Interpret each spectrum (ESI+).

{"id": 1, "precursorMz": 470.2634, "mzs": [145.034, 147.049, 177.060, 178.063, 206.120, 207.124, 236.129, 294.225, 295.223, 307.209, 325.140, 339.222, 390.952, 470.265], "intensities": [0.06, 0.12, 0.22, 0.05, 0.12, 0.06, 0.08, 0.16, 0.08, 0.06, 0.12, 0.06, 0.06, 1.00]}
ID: Tentative composition C26H36N3O5+. A better scan would help confirm this. Retention 2.7 min.

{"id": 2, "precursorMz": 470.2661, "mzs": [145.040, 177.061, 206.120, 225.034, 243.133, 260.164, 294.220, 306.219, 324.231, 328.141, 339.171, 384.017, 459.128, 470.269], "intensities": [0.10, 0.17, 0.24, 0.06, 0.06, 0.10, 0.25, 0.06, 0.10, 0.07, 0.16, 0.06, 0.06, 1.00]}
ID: Composition C26H36N3O5+; not identified further. A better scan would help confirm this. Retention 2.8 min.

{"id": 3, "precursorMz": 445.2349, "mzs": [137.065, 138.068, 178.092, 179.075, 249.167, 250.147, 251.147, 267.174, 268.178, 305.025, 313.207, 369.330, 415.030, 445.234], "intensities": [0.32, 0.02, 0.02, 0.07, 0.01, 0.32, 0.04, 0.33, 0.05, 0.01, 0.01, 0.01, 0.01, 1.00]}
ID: Composition C24H33N2O6+; not identified further. A better scan would help confirm this. Confidence 0.92. Retention 3.1 min.
Structure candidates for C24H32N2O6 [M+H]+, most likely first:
- JBIR-94, COc1cc(CCC(=O)NCCCCNC(=O)CCc2ccc(O)c(OC)c2)ccc1O 33%
- not listed 67%
Annotated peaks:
- m/z 267.174 C19H23O+
- m/z 445.234 C24H33N2O6+ (precursor)

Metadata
Source: Homo sapiens
Acquired on: impact
Preparation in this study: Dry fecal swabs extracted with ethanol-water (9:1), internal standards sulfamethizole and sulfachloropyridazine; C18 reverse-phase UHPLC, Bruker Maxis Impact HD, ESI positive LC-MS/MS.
Run details: clinical group: healthy; material: feces; time: day 12; method: C18 reverse phase, ESI positive, Maxis Impact HD; extract: ethanol-water (9:1)
Title: Malawi Legume Study
